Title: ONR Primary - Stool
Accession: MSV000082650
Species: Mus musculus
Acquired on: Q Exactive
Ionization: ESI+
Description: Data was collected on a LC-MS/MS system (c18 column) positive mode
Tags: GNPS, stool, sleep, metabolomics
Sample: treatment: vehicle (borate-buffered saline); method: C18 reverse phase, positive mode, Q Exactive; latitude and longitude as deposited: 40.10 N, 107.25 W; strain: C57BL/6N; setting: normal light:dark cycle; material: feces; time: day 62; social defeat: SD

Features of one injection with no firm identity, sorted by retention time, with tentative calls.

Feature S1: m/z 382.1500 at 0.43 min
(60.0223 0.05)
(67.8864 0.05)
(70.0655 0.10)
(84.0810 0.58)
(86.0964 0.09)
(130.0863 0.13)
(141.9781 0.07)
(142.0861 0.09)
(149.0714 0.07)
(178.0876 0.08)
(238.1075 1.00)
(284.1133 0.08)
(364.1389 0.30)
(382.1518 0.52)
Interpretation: Losses from the precursor: H2O to 364.1389. By mass alone: 142.0861 C7H12NO2+, 130.0863 C6H12NO2+, 86.0964 C5H12N+, 84.0810 C5H10N+, 70.0655 C4H8N+. Possible markers: 84.0810 (lysine or pipecolate immonium).

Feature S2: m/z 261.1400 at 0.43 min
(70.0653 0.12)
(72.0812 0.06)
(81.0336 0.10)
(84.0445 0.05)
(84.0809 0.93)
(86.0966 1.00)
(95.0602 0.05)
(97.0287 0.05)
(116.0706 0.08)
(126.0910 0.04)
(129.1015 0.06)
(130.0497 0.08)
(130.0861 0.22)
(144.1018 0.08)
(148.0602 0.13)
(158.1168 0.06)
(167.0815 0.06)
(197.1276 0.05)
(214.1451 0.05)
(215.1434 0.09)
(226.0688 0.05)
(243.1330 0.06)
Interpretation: By mass alone: 116.0706 C5H10NO2+, 86.0966 C5H12N+, 84.0809 C5H10N+, 84.0445 C4H6NO+, 72.0812 C4H10N+, 70.0653 C4H8N+. Possible markers: 86.0966 (leucine or isoleucine immonium), 84.0809 (lysine or pipecolate immonium).

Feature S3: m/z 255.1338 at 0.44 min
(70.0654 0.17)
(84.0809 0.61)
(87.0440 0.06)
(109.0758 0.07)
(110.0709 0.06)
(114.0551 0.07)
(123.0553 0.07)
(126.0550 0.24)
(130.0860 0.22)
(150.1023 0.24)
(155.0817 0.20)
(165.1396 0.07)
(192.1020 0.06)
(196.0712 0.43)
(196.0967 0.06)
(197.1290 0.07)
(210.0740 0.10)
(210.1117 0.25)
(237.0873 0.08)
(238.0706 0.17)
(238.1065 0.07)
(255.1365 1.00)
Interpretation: Losses from the precursor: NH3 to 238.1065, CH3NO to 210.1117, C6H10O4 to 109.0758. By mass alone: 155.0817 C7H11N2O2+, 150.1023 C8H12N3+, 126.0550 C6H8NO2+, 123.0553 C6H7N2O+, 114.0551 C5H8NO2+, 110.0709 C5H8N3+, 109.0758 C6H9N2+, 87.0440 C4H7O2+, 84.0809 C5H10N+, 70.0654 C4H8N+. Possible markers: 84.0809 (lysine or pipecolate immonium), 70.0654 (proline immonium).

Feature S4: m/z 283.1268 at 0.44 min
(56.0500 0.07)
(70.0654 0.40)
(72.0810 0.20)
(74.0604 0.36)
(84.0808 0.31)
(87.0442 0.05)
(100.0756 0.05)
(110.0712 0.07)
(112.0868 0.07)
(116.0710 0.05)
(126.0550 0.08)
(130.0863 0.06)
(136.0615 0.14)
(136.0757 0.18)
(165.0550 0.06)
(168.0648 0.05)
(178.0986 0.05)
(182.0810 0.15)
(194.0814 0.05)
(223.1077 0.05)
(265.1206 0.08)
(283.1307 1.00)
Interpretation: By mass alone: 130.0863 C6H12NO2+, 126.0550 C6H8NO2+, 116.0710 C5H10NO2+, 112.0868 C5H10N3+, 110.0712 C5H8N3+, 100.0756 C5H10NO+, 87.0442 C4H7O2+, 84.0808 C5H10N+, 74.0604 C3H8NO+, 72.0810 C4H10N+, 70.0654 C4H8N+, 56.0500 C3H6N+. Possible markers: 110.0712 (histidine immonium), 84.0808 (lysine or pipecolate immonium), 70.0654 (proline immonium).

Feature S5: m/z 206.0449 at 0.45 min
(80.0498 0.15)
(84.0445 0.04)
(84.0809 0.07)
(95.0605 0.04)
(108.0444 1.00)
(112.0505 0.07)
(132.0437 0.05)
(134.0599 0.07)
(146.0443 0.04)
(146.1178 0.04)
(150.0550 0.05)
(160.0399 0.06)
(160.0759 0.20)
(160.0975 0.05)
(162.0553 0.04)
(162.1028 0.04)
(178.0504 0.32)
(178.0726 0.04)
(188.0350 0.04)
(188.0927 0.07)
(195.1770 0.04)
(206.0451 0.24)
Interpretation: The ion is C10H8NO4+. A better scan would help confirm this.
Assigned peaks: 206.0451 precursor; 188.0350 C10H6NO3+ (H2O lost); 178.0504 C9H8NO3+ (CO lost); 160.0399 C9H6NO2+ (CH2O2 lost); 150.0550 C8H8NO2+ (C2O2 lost); 134.0599 C8H8NO+ (C2O3 lost); 132.0437 C8H6NO+ (C2H2O3 lost); 108.0444 C6H6NO+ (C4H2O3 lost)

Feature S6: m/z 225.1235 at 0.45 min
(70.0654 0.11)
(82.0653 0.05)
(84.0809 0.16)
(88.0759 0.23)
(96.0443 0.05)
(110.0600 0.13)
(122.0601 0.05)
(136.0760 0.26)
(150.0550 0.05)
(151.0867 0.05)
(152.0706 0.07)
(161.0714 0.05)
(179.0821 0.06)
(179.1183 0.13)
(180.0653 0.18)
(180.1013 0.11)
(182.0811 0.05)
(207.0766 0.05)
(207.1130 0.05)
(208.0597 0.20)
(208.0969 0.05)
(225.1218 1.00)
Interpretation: Losses from the precursor: CH3NO to 180.1013, C2H7N to 180.0653, CH2O2 to 179.1183, C2H6O to 179.0821. By mass alone: 152.0706 C8H10NO2+, 151.0867 C8H11N2O+, 136.0760 C8H10NO+, 122.0601 C7H8NO+, 110.0600 C6H8NO+, 96.0443 C5H6NO+, 88.0759 C4H10NO+, 84.0809 C5H10N+, 82.0653 C5H8N+, 70.0654 C4H8N+. Possible markers: 136.0760 (tyrosine immonium), 84.0809 (lysine or pipecolate immonium), 70.0654 (proline immonium).

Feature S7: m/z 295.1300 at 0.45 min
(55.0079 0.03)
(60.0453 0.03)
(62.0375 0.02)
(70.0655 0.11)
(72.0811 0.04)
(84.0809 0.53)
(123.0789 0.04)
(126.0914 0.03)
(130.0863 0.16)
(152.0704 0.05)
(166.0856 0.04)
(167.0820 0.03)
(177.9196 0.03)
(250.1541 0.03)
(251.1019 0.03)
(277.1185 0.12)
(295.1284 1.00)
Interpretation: Ion C14H19N2O5+, likely [M+H]+ of C14H18N2O5; structure open.
Assigned peaks: 295.1284 precursor; 277.1185 C14H17N2O4+ (H2O lost); 251.1019 C12H15N2O4+ (C2H4O lost); 167.0820 C8H11N2O2+; 166.0856 C9H12NO2+; 152.0704 C8H10NO2+; 130.0863 C6H12NO2+; 126.0914 C7H12NO+; 84.0809 C5H10N+; 72.0811 C4H10N+; 70.0655 C4H8N+; 60.0453 C2H6NO+
Possible structures for C14H18N2O5 [M+H]+ (probability): 2-[(5-amino-1-carboxypentyl)carbamoyl]benzoic acid, NCCCCC(NC(=O)c1ccccc1C(=O)O)C(=O)O 33%; 2-[[(5S)-5-amino-5-carboxypentyl]carbamoyl]benzoic acid, NC(CCCCNC(=O)c1ccccc1C(=O)O)C(=O)O 8%; none of these 59%

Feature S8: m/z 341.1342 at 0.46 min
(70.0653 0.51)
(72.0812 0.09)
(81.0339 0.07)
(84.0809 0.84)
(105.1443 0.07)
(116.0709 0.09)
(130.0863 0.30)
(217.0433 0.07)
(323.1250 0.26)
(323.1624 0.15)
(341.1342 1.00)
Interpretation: Best ion formula, uncertain: C15H21N2O7+. This ion alone may not settle the call.
Assigned peaks: 341.1342 precursor; 323.1250 C15H19N2O6+ (H2O lost); 130.0863 C6H12NO2+; 116.0709 C5H10NO2+; 84.0809 C5H10N+; 81.0339 C5H5O+; 72.0812 C4H10N+; 70.0653 C4H8N+

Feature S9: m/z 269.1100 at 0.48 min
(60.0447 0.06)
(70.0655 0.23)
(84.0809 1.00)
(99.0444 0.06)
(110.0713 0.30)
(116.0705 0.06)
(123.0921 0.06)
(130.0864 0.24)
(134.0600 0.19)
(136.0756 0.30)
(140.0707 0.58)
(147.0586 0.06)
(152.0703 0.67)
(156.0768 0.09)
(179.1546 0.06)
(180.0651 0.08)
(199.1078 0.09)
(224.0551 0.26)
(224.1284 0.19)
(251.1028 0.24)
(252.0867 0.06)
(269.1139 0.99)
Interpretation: Formula candidates: C10H18N2NaO5+ (69% of fragment height). By mass alone: 140.0707 C7H10NO2+, 130.0864 C6H12NO2+, 123.0921 C7H11N2+, 116.0705 C5H10NO2+, 99.0444 C5H7O2+, 84.0809 C5H10N+, 70.0655 C4H8N+, 60.0447 C2H6NO+. Possible markers: 84.0809 (lysine or pipecolate immonium), 70.0655 (proline immonium).

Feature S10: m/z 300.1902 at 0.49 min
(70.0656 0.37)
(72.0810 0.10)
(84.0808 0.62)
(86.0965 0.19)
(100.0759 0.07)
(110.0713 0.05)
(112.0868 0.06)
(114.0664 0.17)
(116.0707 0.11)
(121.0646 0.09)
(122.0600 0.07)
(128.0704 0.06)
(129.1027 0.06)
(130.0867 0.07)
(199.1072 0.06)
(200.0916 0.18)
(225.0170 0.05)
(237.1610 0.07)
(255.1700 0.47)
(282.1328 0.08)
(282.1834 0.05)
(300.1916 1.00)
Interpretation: Best ion formula, uncertain: C14H26N3O4+. A better scan would help confirm this.
Assigned peaks: 300.1916 precursor; 255.1700 C13H23N2O3+ (CH3NO lost); 200.0916 C9H14NO4+; 199.1072 C9H15N2O3+; 130.0867 C6H12NO2+; 129.1027 C6H13N2O+; 128.0704 C6H10NO2+; 122.0600 C7H8NO+; 121.0646 C8H9O+; 116.0707 C5H10NO2+; 114.0664 C4H8N3O+; 112.0868 C5H10N3+; 110.0713 C5H8N3+; 100.0759 C5H10NO+; 86.0965 C5H12N+; 84.0808 C5H10N+; 72.0810 C4H10N+; 70.0656 C4H8N+

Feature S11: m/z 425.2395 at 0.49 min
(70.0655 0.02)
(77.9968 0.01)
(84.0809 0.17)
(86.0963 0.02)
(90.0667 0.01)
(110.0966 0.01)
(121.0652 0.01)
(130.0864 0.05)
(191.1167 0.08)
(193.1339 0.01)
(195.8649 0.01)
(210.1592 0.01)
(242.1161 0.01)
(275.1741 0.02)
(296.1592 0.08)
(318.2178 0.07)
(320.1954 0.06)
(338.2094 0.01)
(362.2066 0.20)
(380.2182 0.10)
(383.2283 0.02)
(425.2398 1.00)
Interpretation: Ion C20H33N4O6+, likely [M+H]+ of C20H32N4O6; structure open. Likely class: Carboxylic acids and derivatives.
Assigned peaks: 425.2398 precursor; 383.2283 C18H31N4O5+ (C2H2O lost); 380.2182 C19H30N3O5+ (CH3NO lost); 362.2066 C19H28N3O4+ (CH5NO2 lost); 318.2178 C18H28N3O2+; 296.1592 C14H22N3O4+; 210.1592 C11H20N3O+; 193.1339 C11H17N2O+; 130.0864 C6H12NO2+; 121.0652 C8H9O+; 110.0966 C7H12N+; 86.0963 C5H12N+; 84.0809 C5H10N+; 77.9968 C4NO+; 70.0655 C4H8N+

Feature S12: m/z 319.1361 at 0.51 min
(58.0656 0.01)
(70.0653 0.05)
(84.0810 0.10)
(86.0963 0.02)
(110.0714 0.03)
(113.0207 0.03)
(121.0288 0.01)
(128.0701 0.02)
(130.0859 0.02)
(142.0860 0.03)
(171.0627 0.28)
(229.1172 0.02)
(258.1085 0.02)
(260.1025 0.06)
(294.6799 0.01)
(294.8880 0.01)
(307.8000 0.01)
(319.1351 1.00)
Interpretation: By mass alone: 110.0714 C5H8N3+, 86.0963 C5H12N+, 84.0810 C5H10N+, 70.0653 C4H8N+. Possible markers: 84.0810 (lysine or pipecolate immonium), 70.0653 (proline immonium).

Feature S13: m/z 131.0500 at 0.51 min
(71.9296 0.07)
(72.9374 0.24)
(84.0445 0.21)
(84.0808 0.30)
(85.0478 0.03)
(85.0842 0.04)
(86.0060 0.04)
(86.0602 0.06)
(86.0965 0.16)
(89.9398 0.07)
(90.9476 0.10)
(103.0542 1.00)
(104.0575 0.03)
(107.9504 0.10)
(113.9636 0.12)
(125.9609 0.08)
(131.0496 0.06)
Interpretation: Losses from the precursor: CO to 103.0542. By mass alone: 103.0542 C8H7+, 84.0808 C5H10N+. Possible markers: 84.0808 (lysine or pipecolate immonium).

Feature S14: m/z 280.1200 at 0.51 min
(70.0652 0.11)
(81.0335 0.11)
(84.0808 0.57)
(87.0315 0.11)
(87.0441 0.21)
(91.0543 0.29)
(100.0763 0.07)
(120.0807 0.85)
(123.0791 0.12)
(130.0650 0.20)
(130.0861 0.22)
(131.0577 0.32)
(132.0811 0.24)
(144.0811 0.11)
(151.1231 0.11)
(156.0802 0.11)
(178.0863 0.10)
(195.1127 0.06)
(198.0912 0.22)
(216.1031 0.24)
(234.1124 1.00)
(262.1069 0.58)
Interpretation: Likely metal adduct ion.

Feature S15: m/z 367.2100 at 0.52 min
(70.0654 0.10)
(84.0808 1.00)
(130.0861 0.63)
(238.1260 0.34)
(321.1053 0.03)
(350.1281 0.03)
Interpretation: By mass alone: 130.0861 C6H12NO2+, 84.0808 C5H10N+, 70.0654 C4H8N+. Possible markers: 84.0808 (lysine or pipecolate immonium).

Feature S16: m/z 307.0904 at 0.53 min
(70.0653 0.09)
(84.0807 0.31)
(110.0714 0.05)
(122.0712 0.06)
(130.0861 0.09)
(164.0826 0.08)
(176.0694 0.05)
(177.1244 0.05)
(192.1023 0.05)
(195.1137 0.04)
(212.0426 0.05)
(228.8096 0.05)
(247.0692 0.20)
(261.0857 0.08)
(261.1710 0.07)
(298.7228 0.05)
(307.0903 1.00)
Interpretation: Best ion formula, uncertain: C12H16N2NaO6+. A better scan would help confirm this.
Assigned peaks: 307.0903 precursor; 261.0857 C11H14N2NaO4+ (CH2O2 lost); 247.0692 C10H12N2NaO4+ (C2H4O2 lost); 212.0426 C8H8N2O5+•; 195.1137 C10H15N2O2+; 192.1023 C11H14NO2+; 164.0826 C10H12O2+•; 130.0861 C6H12NO2+; 84.0807 C5H10N+; 70.0653 C4H8N+

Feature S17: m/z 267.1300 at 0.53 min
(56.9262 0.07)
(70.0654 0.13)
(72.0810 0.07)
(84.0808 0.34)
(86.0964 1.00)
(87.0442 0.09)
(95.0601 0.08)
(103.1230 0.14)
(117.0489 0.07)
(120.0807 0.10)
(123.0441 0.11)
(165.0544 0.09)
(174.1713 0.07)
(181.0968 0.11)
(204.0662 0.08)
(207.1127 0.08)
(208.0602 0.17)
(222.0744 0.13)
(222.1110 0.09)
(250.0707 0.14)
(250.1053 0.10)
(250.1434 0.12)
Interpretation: Formula candidates: C8H19N4O6+ (51% of fragment height). By mass alone: 103.1230 C5H15N2+, 95.0601 C5H7N2+, 87.0442 C4H7O2+, 86.0964 C5H12N+, 84.0808 C5H10N+, 72.0810 C4H10N+, 70.0654 C4H8N+. Possible markers: 86.0964 (leucine or isoleucine immonium), 84.0808 (lysine or pipecolate immonium).

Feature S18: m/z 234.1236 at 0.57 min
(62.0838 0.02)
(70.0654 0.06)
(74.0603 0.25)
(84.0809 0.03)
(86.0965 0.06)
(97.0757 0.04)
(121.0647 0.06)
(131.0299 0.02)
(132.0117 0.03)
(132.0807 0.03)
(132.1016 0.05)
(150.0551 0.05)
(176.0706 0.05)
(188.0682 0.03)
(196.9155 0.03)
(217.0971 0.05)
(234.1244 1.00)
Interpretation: Ion C12H16N3O2+, likely [M+H]+ of C12H15N3O2; structure open. A better scan would help confirm this.
Assigned peaks: 234.1244 precursor; 217.0971 C12H13N2O2+ (NH3 lost); 176.0706 C10H10NO2+ (C2H6N2 lost); 150.0551 C8H8NO2+ (C4H8N2 lost); 132.0807 C9H10N+; 121.0647 C8H9O+; 97.0757 C5H9N2+; 86.0965 C5H12N+; 84.0809 C5H10N+; 74.0603 C3H8NO+; 70.0654 C4H8N+

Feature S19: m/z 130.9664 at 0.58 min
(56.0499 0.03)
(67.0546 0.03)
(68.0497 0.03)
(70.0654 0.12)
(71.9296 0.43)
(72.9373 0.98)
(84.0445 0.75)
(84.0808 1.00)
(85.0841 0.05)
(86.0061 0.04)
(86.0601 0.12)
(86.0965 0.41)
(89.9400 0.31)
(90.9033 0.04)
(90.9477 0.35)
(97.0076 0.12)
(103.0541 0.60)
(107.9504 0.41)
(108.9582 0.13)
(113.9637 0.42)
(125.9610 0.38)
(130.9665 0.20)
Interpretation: Reads as iron adduct ion (FeC2H5NO2+).

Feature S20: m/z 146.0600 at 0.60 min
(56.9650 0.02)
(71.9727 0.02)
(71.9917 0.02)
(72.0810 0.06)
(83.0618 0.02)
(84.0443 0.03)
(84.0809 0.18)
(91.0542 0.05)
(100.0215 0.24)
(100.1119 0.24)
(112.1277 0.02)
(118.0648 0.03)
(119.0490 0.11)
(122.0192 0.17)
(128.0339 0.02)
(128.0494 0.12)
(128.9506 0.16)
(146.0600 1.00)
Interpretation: The ion is C9H8NO+.

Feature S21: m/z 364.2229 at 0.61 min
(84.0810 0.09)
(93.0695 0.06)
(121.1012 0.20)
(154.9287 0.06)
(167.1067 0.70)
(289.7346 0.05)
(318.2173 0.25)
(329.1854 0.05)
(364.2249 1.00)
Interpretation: Best ion formula, uncertain: C19H30N3O4+. A better scan would help confirm this.
Assigned peaks: 364.2249 precursor; 329.1854 C19H25N2O3+ (H2O + NH3 lost); 318.2173 C18H28N3O2+ (CH2O2 lost); 167.1067 C10H15O2+; 121.1012 C9H13+; 93.0695 C7H9+; 84.0810 C5H10N+

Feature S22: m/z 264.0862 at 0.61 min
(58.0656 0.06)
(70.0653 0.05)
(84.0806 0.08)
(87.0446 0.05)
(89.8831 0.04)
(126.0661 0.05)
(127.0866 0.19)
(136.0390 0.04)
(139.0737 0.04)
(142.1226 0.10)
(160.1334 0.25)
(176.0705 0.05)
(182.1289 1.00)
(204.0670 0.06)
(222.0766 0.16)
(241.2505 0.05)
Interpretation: Losses from the precursor: C2H2O to 222.0766. By mass alone: 127.0866 C6H11N2O+, 126.0661 C5H8N3O+, 84.0806 C5H10N+, 70.0653 C4H8N+, 58.0656 C3H8N+.
